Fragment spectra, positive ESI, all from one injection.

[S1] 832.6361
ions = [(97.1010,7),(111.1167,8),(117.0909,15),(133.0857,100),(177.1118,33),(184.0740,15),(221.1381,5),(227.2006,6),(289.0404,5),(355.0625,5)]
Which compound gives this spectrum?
Tentatively CCCCCCCCCCCCCCCCOCCOCCOCCOCCOCCOCCOCCOCCOCCOCCOCCOCCOCCO or a related isomer (C42H86O14, [M+NH4]+). Likely class: Organooxygen compounds. Observed at 1493 s.
Fragment ions: m/z 97.1010 C7H13+; m/z 111.1167 C8H15+; m/z 117.0909 C6H13O2+; m/z 133.0857 C6H13O3+; m/z 177.1118 C8H17O4+; m/z 221.1381 C10H21O5+; m/z 227.2006 C14H27O2+; m/z 289.0404 C7H13O12+
Ranked candidates for C42H86O14 [M+NH4]+: CCCCCCCCCCCCCCCCOCCOCCOCCOCCOCCOCCOCCOCCOCCOCCOCCOCCOCCO, p=46%; other, p=54%

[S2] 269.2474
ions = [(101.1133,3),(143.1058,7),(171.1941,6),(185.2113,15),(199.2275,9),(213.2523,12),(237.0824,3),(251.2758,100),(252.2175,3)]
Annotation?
Tentative composition C17H33O2+. A better scan would help confirm this. Some main peaks are unassigned, so the spectrum may be mixed. Observed at 1495 s.

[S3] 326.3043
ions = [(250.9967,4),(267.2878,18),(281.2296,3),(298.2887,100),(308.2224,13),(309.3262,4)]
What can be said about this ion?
Tentative composition C20H40NO2+. Observed at 1507 s.

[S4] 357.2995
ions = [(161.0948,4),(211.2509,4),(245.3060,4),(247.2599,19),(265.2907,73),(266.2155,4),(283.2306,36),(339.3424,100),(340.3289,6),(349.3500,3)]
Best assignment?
Composition C21H41O4+; not identified further. A better scan would help confirm this. Some main peaks are unassigned, so the spectrum may be mixed. Observed at 1508 s.

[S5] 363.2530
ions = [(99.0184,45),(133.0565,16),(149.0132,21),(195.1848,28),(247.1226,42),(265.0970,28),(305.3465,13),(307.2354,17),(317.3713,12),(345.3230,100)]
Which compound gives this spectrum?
Tentative composition C22H35O4+. A better scan would help confirm this. Some main peaks are unassigned, so the spectrum may be mixed. Observed at 1523 s.

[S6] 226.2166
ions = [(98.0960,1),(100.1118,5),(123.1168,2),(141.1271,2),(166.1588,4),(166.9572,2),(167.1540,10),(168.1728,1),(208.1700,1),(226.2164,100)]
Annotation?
Tentative composition C14H28NO+. This spectrum alone may not be enough to confirm it. Observed at 1524 s.
Fragment ions: m/z 98.0960 C6H12N+ (loss of C8H16O); m/z 100.1118 C6H14N+ (loss of C8H14O); m/z 123.1168 C9H15+ (loss of C5H13NO); m/z 141.1271 C9H17O+ (loss of C5H11N); m/z 166.1588 C11H20N+ (loss of C3H8O); m/z 226.2164 precursor

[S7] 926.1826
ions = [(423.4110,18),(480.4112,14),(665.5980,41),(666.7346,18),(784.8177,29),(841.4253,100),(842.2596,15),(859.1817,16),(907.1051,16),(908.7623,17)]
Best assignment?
Tentative composition C28H47N7O20P3S+. A better scan would help confirm this. Some main peaks are unassigned, so the spectrum may be mixed. Observed at 1526 s.

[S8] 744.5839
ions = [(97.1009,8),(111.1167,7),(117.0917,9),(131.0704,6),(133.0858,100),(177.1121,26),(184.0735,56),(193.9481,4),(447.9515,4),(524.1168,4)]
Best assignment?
Low-mass fragments fit 133.0858 C6H13O3+, 131.0704 C6H11O3+, 111.1167 C8H15+, 97.1009 C7H13+. Possible markers: 133.0858 (polyethylene glycol unit). Observed at 1529 s.

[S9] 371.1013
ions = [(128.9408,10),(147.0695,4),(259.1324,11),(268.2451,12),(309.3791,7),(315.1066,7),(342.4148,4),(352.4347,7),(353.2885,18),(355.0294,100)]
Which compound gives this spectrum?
Reads as siloxane background ion. A better scan would help confirm this. Observed at 1533 s.

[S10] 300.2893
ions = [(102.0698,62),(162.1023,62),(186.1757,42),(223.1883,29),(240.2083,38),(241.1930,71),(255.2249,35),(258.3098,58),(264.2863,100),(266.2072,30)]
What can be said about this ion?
Composition C18H38NO2+; not identified further. Some main peaks are unassigned, so the spectrum may be mixed. Observed at 1543 s.

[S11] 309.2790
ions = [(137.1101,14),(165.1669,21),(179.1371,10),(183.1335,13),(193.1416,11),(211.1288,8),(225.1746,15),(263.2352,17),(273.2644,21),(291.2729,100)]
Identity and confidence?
Composition C20H37O2+; not identified further. A better scan would help confirm this. Observed at 1545 s.

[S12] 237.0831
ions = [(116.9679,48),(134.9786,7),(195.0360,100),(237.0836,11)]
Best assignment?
Reads as calcium adduct ion (CaC8H21O3S+). Observed at 1562 s.

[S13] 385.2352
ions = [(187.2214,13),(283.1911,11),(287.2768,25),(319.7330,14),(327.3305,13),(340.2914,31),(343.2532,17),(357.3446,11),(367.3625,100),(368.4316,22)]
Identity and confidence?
Tentative composition C22H34NaO4+. A better scan would help confirm this. Some main peaks are unassigned, so the spectrum may be mixed. Observed at 1569 s.

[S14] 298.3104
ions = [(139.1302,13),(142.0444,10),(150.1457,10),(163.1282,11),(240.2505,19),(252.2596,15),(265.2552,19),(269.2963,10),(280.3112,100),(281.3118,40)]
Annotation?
Tentative composition C19H40NO+. Some main peaks are unassigned, so the spectrum may be mixed. Observed at 1599 s.

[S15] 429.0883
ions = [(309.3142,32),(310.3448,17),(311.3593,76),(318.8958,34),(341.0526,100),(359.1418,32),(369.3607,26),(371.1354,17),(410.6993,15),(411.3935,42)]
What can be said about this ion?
Reads as siloxane background ion. A better scan would help confirm this. Observed at 1609 s.

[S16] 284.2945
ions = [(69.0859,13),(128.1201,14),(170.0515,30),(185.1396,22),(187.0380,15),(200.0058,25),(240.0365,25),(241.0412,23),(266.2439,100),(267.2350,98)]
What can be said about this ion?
Tentative composition C18H38NO+. Some main peaks are unassigned, so the spectrum may be mixed. Observed at 1611 s.

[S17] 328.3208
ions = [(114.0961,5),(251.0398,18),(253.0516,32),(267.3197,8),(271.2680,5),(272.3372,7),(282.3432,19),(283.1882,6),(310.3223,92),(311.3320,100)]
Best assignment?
Tentative composition C20H42NO2+. Some main peaks are unassigned, so the spectrum may be mixed. Observed at 1614 s.

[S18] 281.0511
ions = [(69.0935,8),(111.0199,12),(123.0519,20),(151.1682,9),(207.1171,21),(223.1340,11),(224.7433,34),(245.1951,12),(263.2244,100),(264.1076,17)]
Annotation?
Unassigned. Observed at 1622 s.

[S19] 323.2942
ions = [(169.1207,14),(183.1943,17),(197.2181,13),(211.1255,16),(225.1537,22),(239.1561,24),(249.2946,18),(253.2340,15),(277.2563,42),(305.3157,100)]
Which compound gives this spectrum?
Composition C21H39O2+; not identified further. A better scan would help confirm this. Some main peaks are unassigned, so the spectrum may be mixed. Observed at 1626 s.

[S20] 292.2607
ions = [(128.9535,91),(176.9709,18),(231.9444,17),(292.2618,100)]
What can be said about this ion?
Tentative composition C17H35NNaO+. This ion alone may not settle the call. Observed at 1634 s.

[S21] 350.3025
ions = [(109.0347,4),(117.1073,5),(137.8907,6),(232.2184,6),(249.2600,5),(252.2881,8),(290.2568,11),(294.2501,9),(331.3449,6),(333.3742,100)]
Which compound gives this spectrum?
Tentative composition C20H41NNaO2+. This ion alone may not settle the call. Some main peaks are unassigned, so the spectrum may be mixed. Observed at 1638 s.

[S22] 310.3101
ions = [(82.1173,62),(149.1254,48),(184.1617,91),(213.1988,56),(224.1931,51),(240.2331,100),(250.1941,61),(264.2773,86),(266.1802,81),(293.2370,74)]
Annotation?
Tentative composition C20H40NO+. Some main peaks are unassigned, so the spectrum may be mixed. Observed at 1649 s.

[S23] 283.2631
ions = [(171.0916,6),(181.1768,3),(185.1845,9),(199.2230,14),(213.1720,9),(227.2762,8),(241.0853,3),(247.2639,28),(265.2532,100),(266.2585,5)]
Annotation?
A weak lead: FA 18:1, C18H34O2, [M+H]+. Observed at 1651 s.
Fragment ions: m/z 265.2532 C18H33O+ (loss of H2O)

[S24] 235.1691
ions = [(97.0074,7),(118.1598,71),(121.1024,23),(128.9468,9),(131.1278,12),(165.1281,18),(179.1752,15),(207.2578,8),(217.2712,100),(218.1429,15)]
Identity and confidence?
Precursor loses NH3 to 218.1429. Observed at 1658 s.

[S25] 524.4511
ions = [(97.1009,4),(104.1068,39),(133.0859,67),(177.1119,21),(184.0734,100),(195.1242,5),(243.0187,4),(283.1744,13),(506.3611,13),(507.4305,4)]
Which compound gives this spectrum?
Low-mass fragments fit 133.0859 C6H13O3+, 104.1068 C5H14NO+. Possible markers: 133.0859 (polyethylene glycol unit), 104.1068 (choline). Observed at 1671 s.

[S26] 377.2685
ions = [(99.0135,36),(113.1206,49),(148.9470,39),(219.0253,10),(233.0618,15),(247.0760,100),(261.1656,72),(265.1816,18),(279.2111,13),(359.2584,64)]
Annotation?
Tentative composition C23H37O4+. Some main peaks are unassigned, so the spectrum may be mixed. Observed at 1690 s.

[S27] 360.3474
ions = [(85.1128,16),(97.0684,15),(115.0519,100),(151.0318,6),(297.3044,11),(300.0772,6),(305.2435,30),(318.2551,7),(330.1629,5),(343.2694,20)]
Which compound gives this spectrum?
Tentative composition C21H46NO3+. A better scan would help confirm this. Some main peaks are unassigned, so the spectrum may be mixed. Observed at 1698 s.

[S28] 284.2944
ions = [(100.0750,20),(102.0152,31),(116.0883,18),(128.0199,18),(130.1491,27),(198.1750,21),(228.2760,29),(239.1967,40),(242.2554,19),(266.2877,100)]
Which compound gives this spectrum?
Tentative composition C18H38NO+. Some main peaks are unassigned, so the spectrum may be mixed. Observed at 1711 s.

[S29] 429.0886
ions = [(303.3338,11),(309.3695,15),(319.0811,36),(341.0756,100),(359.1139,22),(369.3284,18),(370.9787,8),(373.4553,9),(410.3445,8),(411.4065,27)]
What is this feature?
Reads as siloxane background ion. A better scan would help confirm this. Observed at 1724 s.

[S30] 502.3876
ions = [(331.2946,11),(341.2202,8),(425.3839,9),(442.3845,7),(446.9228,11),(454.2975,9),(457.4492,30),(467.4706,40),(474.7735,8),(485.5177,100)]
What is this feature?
Tentative composition C31H52NO4+. A better scan would help confirm this. Some main peaks are unassigned, so the spectrum may be mixed. Observed at 1733 s.

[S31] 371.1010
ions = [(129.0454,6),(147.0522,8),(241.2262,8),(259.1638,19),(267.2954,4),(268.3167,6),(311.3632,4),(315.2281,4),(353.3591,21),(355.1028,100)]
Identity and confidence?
Reads as siloxane background ion. A better scan would help confirm this. Observed at 1734 s.

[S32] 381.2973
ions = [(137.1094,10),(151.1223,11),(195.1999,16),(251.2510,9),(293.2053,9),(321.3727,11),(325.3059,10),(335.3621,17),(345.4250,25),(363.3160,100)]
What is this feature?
Tentative composition C21H42NaO4+. A better scan would help confirm this. Some main peaks are unassigned, so the spectrum may be mixed. Observed at 1742 s.

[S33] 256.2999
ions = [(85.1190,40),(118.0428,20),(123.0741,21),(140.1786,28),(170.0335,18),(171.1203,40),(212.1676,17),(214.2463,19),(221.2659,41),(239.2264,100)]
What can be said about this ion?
Tentative composition C17H38N+. Some main peaks are unassigned, so the spectrum may be mixed. Observed at 1749 s.

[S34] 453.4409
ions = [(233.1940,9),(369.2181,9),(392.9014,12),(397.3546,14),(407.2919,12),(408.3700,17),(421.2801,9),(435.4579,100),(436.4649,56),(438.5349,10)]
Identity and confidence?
Composition C28H57N2O2+; not identified further. A better scan would help confirm this. Some main peaks are unassigned, so the spectrum may be mixed. Observed at 1751 s.

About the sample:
Organism: Homo sapiens
Mass spectrometer: LTQ Orbitrap Velos
Preparation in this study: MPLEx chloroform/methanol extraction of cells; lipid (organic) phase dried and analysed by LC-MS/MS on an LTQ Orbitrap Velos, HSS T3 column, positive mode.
Sample metadata: method: lipidomics LC-MS/MS, positive mode, HSS T3, LTQ Orbitrap Velos; treatment: mock infection (no virus); material: primary lung fibroblasts; time: 12 h
Data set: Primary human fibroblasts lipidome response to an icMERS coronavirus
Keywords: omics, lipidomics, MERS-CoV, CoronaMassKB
